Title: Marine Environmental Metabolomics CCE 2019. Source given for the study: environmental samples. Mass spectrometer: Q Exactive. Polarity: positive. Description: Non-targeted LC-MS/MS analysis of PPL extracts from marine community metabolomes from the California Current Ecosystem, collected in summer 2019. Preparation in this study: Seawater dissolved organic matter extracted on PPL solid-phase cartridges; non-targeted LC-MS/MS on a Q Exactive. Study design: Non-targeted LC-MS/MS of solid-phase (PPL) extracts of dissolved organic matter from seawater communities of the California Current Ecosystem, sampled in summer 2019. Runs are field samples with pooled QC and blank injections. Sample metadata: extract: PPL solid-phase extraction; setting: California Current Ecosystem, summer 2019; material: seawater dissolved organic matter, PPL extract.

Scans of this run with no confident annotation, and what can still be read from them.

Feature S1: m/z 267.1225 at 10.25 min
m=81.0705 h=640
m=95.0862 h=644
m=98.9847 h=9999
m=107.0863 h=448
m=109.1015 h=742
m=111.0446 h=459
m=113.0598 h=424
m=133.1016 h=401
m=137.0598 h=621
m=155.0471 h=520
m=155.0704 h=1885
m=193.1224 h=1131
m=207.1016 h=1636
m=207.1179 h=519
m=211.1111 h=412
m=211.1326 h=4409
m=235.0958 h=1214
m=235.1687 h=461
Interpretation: Ion formula probably C14H19O5+.

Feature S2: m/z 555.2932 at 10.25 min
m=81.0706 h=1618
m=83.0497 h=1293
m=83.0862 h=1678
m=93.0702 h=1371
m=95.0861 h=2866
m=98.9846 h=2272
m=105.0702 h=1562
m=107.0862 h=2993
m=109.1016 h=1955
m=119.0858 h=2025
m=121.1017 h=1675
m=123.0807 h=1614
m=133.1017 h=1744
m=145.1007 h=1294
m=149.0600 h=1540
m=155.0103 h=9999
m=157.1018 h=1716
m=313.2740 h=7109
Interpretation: Ion formula probably C30H44NaO8+. Confidence 0.55.
Peak assignments: 81.0706: C6H9+ | 83.0497: C5H7O+ | 83.0862: C6H11+ | 93.0702: C7H9+ | 95.0861: C7H11+ | 105.0702: C8H9+ | 107.0862: C8H11+ | 109.1016: C8H13+ | 119.0858: C9H11+ | 121.1017: C9H13+ | 123.0807: C8H11O+ | 133.1017: C10H13+ | 145.1007: C11H13+ | 149.0600: C9H9O2+ | 157.1018: C12H13+ | 313.2740: C19H37O3+

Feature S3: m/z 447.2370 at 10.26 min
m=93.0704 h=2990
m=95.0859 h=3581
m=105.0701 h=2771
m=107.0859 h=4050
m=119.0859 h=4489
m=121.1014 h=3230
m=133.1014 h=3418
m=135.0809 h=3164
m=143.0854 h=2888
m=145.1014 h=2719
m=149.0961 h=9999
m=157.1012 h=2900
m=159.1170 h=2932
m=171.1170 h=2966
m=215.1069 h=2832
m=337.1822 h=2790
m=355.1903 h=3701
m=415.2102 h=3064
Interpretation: Ion formula probably C25H35O7+. Confidence 0.86.
Peak assignments: 93.0704: C7H9+ | 95.0859: C7H11+ | 105.0701: C8H9+ | 107.0859: C8H11+ | 119.0859: C9H11+ | 121.1014: C9H13+ | 133.1014: C10H13+ | 135.0809: C9H11O+ | 143.0854: C11H11+ | 145.1014: C11H13+ | 149.0961: C10H13O+ | 157.1012: C12H13+ | 159.1170: C12H15+ | 171.1170: C13H15+ | 215.1069: C14H15O2+ | 355.1903: C22H27O4+ loss of C3H8O3

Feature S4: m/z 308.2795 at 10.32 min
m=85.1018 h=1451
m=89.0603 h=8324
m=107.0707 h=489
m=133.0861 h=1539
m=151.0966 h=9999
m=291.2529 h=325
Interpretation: Tentatively 2-[2-(2-decoxyethoxy)ethoxy]ethanol, CCCCCCCCCCOCCOCCOCCO or a related isomer (C16H34O4, [M+NH4]+). Likely class: Organooxygen compounds. Confidence 0.56.
Chance of each structure for C16H34O4 [M+NH4]+: 2-[2-(2-decoxyethoxy)ethoxy]ethanol, CCCCCCCCCCOCCOCCOCCO, p=56% | 2-[2-[2-(8-methylnonoxy)ethoxy]ethoxy]ethanol, CC(C)CCCCCCCOCCOCCOCCO, p=11% | not listed, p=33%
Peak assignments: 85.1018: C6H13+ | 107.0707: C4H11O3+ | 151.0966: C6H15O4+ loss of C10H23N

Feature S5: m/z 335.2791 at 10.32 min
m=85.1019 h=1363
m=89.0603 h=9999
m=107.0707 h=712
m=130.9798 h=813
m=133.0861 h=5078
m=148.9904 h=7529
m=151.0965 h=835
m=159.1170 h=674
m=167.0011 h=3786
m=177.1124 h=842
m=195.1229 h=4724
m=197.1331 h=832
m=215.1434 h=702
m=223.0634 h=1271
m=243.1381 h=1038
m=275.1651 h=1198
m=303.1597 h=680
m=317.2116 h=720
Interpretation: Ion C18H39O5+, likely [M+H]+ of C18H38O5; structure open. Likely class: Organooxygen compounds. This scan alone may not settle the call. Confidence 0.91.
Chance of each structure for C18H38O5 [M+H]+: 2-[2-[2-(2-decoxyethoxy)ethoxy]ethoxy]ethanol, CCCCCCCCCCOCCOCCOCCOCCO, p=13% | not listed, p=87%
Peak assignments: 85.1019: C6H13+ | 107.0707: C4H11O3+ | 151.0965: C6H15O4+ loss of C12H24O | 159.1170: C12H15+ loss of C6H24O5 | 195.1229: C8H19O5+ loss of C10H20

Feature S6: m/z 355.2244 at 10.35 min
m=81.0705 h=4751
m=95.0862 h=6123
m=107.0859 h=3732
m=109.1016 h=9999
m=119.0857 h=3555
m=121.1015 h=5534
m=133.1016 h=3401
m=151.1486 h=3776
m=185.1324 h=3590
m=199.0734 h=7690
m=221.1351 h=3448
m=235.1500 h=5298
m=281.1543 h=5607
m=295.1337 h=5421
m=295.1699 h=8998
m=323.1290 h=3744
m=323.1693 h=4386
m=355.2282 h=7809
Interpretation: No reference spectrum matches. No confident formula. Low-mass fragments fit 151.1486 C11H19+, 133.1016 C10H13+, 121.1015 C9H13+, 119.0857 C9H11+, 109.1016 C8H13+, 107.0859 C8H11+, 95.0862 C7H11+, 81.0705 C6H9+.

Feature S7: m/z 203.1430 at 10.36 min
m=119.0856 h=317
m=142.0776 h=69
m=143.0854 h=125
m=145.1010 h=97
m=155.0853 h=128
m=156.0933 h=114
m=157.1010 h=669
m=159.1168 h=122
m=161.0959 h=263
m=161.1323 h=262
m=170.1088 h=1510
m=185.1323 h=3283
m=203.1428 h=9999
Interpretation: Ion C14H19O+, likely [M+H]+ of C14H18O; structure open. Confidence 0.72.
Peak assignments: 119.0856: C9H11+ loss of C5H8O | 157.1010: C12H13+ loss of C2H6O | 161.0959: C11H13O+ loss of C3H6 | 161.1323: C12H17+ loss of C2H2O | 170.1088: C13H14+• | 185.1323: C14H17+ loss of H2O | 203.1428: precursor

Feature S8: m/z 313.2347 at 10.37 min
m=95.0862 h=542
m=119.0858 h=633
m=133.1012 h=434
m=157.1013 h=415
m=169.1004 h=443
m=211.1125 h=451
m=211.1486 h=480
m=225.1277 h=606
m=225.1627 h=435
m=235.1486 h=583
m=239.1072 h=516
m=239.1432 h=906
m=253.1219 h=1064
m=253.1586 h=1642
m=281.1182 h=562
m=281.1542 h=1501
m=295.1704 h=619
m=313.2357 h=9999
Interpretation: Ion formula probably C16H34NaO4+. Another ion of the same compound would help confirm this.

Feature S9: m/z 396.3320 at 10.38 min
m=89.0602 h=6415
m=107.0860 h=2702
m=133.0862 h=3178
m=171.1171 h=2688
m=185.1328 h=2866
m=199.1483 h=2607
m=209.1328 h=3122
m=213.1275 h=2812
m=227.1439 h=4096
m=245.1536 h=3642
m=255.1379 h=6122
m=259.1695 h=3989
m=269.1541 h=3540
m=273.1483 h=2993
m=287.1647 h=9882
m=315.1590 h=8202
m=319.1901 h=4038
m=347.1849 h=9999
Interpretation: Ion C20H46NO6+, likely [M+NH4]+ of C20H42O6; structure open. Some main peaks are unassigned, so the spectrum may be mixed.

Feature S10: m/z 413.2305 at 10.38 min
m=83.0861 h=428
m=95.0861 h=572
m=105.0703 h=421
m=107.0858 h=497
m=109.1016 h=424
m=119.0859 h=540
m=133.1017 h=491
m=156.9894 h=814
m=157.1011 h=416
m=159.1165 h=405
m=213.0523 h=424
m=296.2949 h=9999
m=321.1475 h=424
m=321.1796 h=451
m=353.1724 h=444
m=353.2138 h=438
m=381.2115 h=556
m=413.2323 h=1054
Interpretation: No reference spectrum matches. No confident formula. Low-mass fragments fit 119.0859 C9H11+, 95.0861 C7H11+.

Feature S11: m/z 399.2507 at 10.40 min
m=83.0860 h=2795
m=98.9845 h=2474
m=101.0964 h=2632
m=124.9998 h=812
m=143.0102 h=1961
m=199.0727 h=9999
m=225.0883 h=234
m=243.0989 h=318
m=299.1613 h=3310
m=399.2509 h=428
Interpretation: Likely Tri(butoxyethyl)phosphate, CCCCOCCOP(=O)(OCCOCCCC)OCCOCCCC (C18H39O7P, [M+H]+). Likely class: Organic phosphoric acids and derivatives. Confidence 0.90.
Chance of each structure for C18H39O7P [M+H]+: Tri(butoxyethyl)phosphate, CCCCOCCOP(=O)(OCCOCCCC)OCCOCCCC, p=90% | not listed, p=10%
Peak assignments: 83.0860: C6H11+ | 98.9845: H4O4P+ | 101.0964: C6H13O+ from *CCOCCCC | 124.9998: C2H6O4P+ | 143.0102: C2H8O5P+ | 199.0727: C6H16O5P+ | 399.2509: precursor

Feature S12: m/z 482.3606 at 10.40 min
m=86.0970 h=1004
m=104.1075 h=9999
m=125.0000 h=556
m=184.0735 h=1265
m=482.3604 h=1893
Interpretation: Likely the lipid LPC O-16:0 (C24H52NO6P, [M+H]+). Confidence 0.84.
Peak assignments: 86.0970: C5H12N+ | 104.1075: C5H14NO+ | 125.0000: C2H6O4P+ | 184.0735: C5H15NO4P+ | 482.3604: precursor

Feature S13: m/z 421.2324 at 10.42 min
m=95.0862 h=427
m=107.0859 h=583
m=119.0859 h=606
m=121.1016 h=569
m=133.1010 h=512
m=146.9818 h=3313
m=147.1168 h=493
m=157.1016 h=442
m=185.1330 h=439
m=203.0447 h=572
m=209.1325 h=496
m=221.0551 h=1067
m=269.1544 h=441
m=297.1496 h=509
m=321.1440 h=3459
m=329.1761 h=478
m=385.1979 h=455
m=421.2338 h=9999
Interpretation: Likely Tri(butoxyethyl)phosphate, CCCCOCCOP(=O)(OCCOCCCC)OCCOCCCC (C18H39O7P, [M+Na]+). Likely class: Organic phosphoric acids and derivatives. Confidence 0.78.
Chance of each structure for C18H39O7P [M+Na]+: Tri(butoxyethyl)phosphate, CCCCOCCOP(=O)(OCCOCCCC)OCCOCCCC, p=81% | tris[2-(2-methylpropoxy)ethyl] phosphate, CC(C)COCCOP(=O)(OCCOCC(C)C)OCCOCC(C)C, p=8% | not listed, p=11%
Peak assignments: 95.0862: C7H11+ | 107.0859: C8H11+ | 119.0859: C9H11+ | 121.1016: C9H13+ | 133.1010: C10H13+ | 146.9818: C2H5NaO4P+ | 147.1168: C11H15+ | 157.1016: C12H13+ | 185.1330: C14H17+ | 203.0447: C6H13NaO4P+ | 209.1325: C16H17+ | 221.0551: C6H15NaO5P+ | 321.1440: C12H27NaO6P+ loss of C6H12O | 421.2338: precursor

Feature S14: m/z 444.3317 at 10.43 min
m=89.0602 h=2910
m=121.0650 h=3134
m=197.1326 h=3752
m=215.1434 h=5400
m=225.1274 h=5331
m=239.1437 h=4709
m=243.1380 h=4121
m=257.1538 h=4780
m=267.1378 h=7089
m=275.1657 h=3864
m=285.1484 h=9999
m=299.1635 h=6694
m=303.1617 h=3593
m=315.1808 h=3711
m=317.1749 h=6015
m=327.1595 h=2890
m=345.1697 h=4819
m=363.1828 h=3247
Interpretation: The ion is C24H46NO6+. This scan alone may not settle the call. Some main peaks are unassigned, so the spectrum may be mixed.

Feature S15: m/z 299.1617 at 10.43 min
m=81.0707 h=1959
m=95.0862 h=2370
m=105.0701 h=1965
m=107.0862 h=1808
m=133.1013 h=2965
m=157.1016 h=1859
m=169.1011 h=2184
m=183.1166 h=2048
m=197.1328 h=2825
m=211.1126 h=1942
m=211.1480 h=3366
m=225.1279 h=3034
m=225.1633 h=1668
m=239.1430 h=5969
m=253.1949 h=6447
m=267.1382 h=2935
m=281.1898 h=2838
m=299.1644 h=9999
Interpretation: Ion formula probably C19H23O3+. Confidence 0.72.
Peak assignments: 81.0707: C6H9+ | 95.0862: C7H11+ | 105.0701: C8H9+ loss of C11H14O3 | 107.0862: C8H11+ loss of C11H12O3 | 133.1013: C10H13+ loss of C9H10O3 | 157.1016: C12H13+ loss of C7H10O3 | 169.1011: C13H13+ loss of C6H10O3 | 183.1166: C14H15+ loss of C5H8O3 | 197.1328: C15H17+ loss of C4H6O3 | 211.1126: C15H15O+ loss of C4H8O2 | 211.1480: C16H19+ loss of C3H4O3 | 225.1279: C16H17O+ loss of C3H6O2 | 239.1430: C17H19O+ loss of C2H4O2 | 267.1382: C18H19O2+ loss of CH4O | 299.1644: precursor
